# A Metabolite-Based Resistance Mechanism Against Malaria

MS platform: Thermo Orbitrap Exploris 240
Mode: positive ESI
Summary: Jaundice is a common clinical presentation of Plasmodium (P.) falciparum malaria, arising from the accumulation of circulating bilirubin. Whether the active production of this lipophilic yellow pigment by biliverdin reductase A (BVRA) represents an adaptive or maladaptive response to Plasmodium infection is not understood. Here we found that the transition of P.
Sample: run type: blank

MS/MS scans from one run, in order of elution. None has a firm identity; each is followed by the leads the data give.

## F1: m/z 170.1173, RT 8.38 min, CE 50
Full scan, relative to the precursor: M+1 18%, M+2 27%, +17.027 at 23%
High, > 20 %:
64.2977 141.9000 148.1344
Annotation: Ion formula C9H16NO2+; adduct and structure open. This scan alone may not settle the call. Some main peaks are unassigned, so the spectrum may be mixed.

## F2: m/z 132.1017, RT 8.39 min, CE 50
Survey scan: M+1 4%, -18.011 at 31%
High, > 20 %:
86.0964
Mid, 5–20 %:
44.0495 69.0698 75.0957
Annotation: [M+H]+ of C6H13NO2; probably Leucine, CC(C)CC(N)C(=O)O or a near isomer. Class: Carboxylic acids and derivatives.
Ranked candidates for C6H13NO2 [M+H]+: Leucine, CC(C)CC(N)C(=O)O 0.82; other 0.18
Peaks: m/z 44.0495 C2H6N+ loss of C4H8O2; m/z 69.0698 C5H9+ loss of CH5NO2; m/z 86.0964 C5H12N+ loss of CH2O2

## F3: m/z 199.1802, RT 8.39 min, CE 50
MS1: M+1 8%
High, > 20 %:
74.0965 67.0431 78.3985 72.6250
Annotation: Ion C11H23N2O+, likely [M+H]+ of C11H22N2O; structure open. This scan alone may not settle the call.
Ranked candidates for C11H22N2O [M+H]+: 3-cyclohexyl-1,1-diethylurea, CCN(CC)C(=O)NC1CCCCC1 0.23; other 0.77
Peaks: m/z 74.0965 C4H12N+ loss of C7H11NO

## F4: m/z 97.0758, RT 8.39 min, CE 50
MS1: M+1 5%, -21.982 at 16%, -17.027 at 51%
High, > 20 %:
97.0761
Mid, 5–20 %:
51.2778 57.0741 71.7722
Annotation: Ion formula C5H9N2+; adduct and structure open. This scan alone may not settle the call.

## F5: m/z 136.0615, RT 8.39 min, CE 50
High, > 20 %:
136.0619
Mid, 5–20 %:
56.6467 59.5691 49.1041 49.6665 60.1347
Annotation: Ion formula C5H6N5+; adduct and structure open. This scan alone may not settle the call.

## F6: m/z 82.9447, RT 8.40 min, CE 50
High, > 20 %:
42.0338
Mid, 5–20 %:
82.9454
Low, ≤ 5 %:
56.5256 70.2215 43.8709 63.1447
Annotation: Tentative composition CHCl2+. May be an in-source fragment. Some main peaks are unassigned, so the spectrum may be mixed. The spectrum may be mixed.

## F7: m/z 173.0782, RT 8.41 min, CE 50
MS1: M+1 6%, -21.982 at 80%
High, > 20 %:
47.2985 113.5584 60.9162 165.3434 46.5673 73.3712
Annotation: Ion formula C6H14NaO4+; adduct and structure open. Another ion of the same compound would help confirm this. Some main peaks are unassigned, so the spectrum may be mixed.

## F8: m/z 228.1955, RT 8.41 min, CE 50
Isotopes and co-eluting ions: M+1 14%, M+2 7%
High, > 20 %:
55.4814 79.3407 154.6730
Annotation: Ion formula C13H26NO2+; adduct and structure open. This scan alone may not settle the call. Some main peaks are unassigned, so the spectrum may be mixed.

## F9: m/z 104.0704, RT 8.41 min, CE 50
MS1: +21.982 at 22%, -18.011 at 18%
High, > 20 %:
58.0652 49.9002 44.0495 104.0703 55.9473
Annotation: Ion C4H10NO2+, likely [M+H]+ of C4H9NO2; structure open. Class: Carboxylic acids and derivatives.
Ranked candidates for C4H9NO2 [M+H]+: Dimethylglycine, CN(C)CC(=O)O 0.26; N-Ethylglycine, CCNCC(=O)O 0.04; other 0.70
Peaks: m/z 44.0495 C2H6N+ loss of C2H4O2; m/z 58.0652 C3H8N+ loss of CH2O2; m/z 104.0703 C4H10NO2+ (precursor)

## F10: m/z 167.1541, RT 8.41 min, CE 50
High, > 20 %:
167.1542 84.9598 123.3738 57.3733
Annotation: Tentative composition C10H19N2+. This scan alone may not settle the call. Some main peaks are unassigned, so the spectrum may be mixed. The spectrum may be mixed.

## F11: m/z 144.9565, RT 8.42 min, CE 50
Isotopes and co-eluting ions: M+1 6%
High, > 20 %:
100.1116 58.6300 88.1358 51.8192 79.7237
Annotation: Reads as inorganic or metal-containing ion. This scan alone may not settle the call.

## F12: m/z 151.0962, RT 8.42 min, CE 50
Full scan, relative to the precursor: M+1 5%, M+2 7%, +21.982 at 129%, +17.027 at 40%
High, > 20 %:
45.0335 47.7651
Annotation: [M+H]+ of C6H14O4, probably Triethylene glycol, OCCOCCOCCO. Class: Organooxygen compounds. This scan alone may not settle the call.
Ranked candidates for C6H14O4 [M+H]+: Triethylene glycol, OCCOCCOCCO 0.72; other 0.28
Peaks: m/z 45.0335 C2H5O+ loss of C4H10O3

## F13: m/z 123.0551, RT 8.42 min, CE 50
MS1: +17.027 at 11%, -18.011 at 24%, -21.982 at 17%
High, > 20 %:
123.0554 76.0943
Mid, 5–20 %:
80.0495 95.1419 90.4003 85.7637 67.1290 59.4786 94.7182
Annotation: Ion formula C6H7N2O+; adduct and structure open. This scan alone may not settle the call.

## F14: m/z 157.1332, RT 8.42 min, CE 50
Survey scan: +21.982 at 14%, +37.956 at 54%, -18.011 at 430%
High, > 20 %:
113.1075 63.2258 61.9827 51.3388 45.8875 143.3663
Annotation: Tentative composition C8H17N2O+. Some main peaks are unassigned, so the spectrum may be mixed.

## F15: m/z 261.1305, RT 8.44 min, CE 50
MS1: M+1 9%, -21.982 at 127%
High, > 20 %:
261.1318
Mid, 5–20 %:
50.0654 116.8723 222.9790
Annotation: Ion formula C10H22NaO6+; adduct and structure open. Another ion of the same compound would help confirm this.
